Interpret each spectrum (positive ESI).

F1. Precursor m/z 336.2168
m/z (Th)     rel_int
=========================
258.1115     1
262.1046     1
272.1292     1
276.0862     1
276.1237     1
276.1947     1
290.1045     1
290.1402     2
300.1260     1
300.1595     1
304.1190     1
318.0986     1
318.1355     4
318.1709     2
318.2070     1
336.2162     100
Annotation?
Reads as calcium adduct ion (CaC13H34N3O4+). Confidence 0.58. Eluted at 4.0 min.

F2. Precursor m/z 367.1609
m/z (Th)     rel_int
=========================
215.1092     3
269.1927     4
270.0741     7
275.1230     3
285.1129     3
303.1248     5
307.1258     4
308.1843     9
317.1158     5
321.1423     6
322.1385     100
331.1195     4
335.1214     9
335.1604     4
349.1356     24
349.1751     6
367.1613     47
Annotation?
Tentative composition C16H23N4O6+. This scan alone may not settle the call. Confidence 0.74. Eluted at 3.7 min.
Peaks: 367.1613 C16H23N4O6+ (precursor); 322.1385 C15H20N3O5+

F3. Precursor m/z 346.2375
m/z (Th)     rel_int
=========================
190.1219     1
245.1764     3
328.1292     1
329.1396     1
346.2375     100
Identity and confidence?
Tentative composition C21H32NO3+. Confidence 0.68. Eluted at 4.1 min.
Peaks: 346.2375 C21H32NO3+ (precursor); 245.1764 C16H23NO+•; 190.1219 C12H16NO+

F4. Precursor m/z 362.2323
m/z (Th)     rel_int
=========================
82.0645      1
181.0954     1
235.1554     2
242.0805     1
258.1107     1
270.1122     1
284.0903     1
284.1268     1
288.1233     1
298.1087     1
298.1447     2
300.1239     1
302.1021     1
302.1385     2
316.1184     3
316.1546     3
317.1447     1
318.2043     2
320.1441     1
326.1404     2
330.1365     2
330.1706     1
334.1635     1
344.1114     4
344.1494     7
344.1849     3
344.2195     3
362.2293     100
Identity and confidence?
Composition C21H32NO4+; not identified further. This scan alone may not settle the call. Eluted at 4.1 min.

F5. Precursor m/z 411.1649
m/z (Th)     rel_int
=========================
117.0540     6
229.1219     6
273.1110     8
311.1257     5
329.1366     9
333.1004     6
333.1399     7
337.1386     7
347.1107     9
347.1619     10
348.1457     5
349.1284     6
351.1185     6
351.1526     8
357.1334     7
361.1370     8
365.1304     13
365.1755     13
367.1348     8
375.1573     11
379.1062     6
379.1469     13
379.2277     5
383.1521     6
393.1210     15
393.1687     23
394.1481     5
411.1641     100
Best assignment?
Tentative composition C20H27O9+. This spectrum alone may not be enough to confirm it. Eluted at 3.6 min.

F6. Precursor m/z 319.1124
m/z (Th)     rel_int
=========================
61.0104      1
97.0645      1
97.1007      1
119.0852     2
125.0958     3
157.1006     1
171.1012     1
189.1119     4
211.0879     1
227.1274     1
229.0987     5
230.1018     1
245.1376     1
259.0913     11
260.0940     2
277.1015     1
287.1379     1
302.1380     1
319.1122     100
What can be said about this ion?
Neutral losses: C2H4O2 to 259.0913. Low-mass fragments fit 157.1006 C12H13+, 125.0958 C8H13O+, 119.0852 C9H11+, 97.1007 C7H13+. Eluted at 4.0 min.

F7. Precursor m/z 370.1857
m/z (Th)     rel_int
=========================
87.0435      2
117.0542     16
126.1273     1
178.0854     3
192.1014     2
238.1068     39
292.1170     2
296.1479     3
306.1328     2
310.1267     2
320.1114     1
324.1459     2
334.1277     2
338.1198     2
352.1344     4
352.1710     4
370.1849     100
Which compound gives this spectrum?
Tentative composition C18H28NO7+. Confidence 0.53. Eluted at 3.6 min.
Peaks: 370.1849 C18H28NO7+ (precursor); 310.1267 C15H20NO6+; 306.1328 C16H20NO5+; 296.1479 C15H22NO5+; 292.1170 C15H18NO5+; 238.1068 C12H16NO4+; 178.0854 C10H12NO2+; 117.0542 C5H9O3+; 87.0435 C4H7O2+

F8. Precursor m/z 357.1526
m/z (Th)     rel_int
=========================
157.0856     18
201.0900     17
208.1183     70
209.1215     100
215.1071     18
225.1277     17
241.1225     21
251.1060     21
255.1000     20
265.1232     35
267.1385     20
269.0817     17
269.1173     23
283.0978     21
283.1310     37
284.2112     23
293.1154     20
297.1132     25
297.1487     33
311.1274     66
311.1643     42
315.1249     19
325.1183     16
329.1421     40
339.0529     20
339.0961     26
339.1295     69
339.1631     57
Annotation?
Low-mass fragments fit 157.0856 C8H13O3+. Eluted at 4.1 min.

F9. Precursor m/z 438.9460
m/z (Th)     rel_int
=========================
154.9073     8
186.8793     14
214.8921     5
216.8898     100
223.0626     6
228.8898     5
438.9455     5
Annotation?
Reads as inorganic or metal-containing ion. Confidence 0.80. Eluted at 3.4 min.

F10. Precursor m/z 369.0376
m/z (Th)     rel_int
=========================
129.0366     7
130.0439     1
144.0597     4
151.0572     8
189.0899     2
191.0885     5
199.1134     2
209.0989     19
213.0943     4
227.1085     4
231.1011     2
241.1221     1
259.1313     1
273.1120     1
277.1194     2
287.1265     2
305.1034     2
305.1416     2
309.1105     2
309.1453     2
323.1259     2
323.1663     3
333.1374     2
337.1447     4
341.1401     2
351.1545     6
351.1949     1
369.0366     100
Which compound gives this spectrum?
Formula candidates: C16H18O4PS2+ 0.33. Eluted at 3.8 min.

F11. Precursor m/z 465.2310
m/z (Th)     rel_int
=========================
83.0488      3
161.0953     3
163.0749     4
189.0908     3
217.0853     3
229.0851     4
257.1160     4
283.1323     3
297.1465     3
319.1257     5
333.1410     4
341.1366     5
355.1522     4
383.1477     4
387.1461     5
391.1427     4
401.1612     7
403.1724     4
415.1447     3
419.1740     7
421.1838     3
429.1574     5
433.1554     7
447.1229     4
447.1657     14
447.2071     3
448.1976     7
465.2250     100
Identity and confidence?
Low-mass fragments fit 83.0488 C5H7O+. Eluted at 4.2 min.

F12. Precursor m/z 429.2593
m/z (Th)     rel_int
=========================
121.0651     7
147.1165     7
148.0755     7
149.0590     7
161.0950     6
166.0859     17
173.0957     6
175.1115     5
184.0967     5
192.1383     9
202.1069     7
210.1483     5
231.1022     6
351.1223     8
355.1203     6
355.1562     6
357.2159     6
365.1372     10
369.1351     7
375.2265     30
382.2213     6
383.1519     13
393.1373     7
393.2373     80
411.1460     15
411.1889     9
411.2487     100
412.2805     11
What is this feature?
Likely formula C21H36N2O7 ([M+H]+, ion C21H37N2O7+). Confidence 0.82. Eluted at 3.7 min.
Peaks: 411.2487 C21H35N2O6+; 393.2373 C21H33N2O5+; 382.2213 C20H32NO6+; 375.2265 C21H31N2O4+; 357.2159 C21H29N2O3+; 210.1483 C12H20NO2+; 202.1069 C9H16NO4+; 192.1383 C12H18NO+; 184.0967 C9H14NO3+; 175.1115 C12H15O+; 173.0957 C12H13O+; 166.0859 C9H12NO2+; 161.0950 C11H13O+; 149.0590 C9H9O2+; 148.0755 C9H10NO+; 147.1165 C11H15+; 121.0651 C8H9O+

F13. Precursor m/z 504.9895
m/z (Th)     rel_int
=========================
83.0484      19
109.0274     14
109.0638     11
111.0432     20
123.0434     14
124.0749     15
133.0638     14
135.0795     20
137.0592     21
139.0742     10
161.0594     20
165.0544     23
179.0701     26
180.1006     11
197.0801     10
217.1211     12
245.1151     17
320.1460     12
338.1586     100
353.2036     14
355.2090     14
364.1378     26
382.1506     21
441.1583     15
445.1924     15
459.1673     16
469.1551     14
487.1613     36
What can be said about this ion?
Low-mass fragments fit 137.0592 C8H9O2+, 135.0795 C9H11O+, 133.0638 C9H9O+, 124.0749 C7H10NO+, 123.0434 C7H7O2+, 111.0432 C6H7O2+, 83.0484 C5H7O+. Eluted at 3.4 min.

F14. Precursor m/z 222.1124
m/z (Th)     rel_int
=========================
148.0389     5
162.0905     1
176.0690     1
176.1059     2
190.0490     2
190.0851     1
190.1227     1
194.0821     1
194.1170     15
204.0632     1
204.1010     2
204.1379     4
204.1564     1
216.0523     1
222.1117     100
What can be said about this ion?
Likely formula C12H15NO3 ([M+H]+, ion C12H16NO3+). Confidence 0.82. Eluted at 3.6 min.
Peaks: 222.1117 C12H16NO3+ (precursor); 204.1010 C12H14NO2+; 194.1170 C11H16NO2+; 190.0851 C11H12NO2+; 176.1059 C11H14NO+; 176.0690 C10H10NO2+; 162.0905 C10H12NO+; 148.0389 C8H6NO2+

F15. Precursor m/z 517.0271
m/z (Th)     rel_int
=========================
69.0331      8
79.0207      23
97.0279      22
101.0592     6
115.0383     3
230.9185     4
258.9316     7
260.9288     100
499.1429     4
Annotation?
Low-mass fragments fit 101.0592 C5H9O2+, 97.0279 C5H5O2+, 69.0331 C4H5O+. Eluted at 4.1 min.

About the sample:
Source given for the study: environmental samples
Acquired on: LTQ Orbitrap Elite
Material: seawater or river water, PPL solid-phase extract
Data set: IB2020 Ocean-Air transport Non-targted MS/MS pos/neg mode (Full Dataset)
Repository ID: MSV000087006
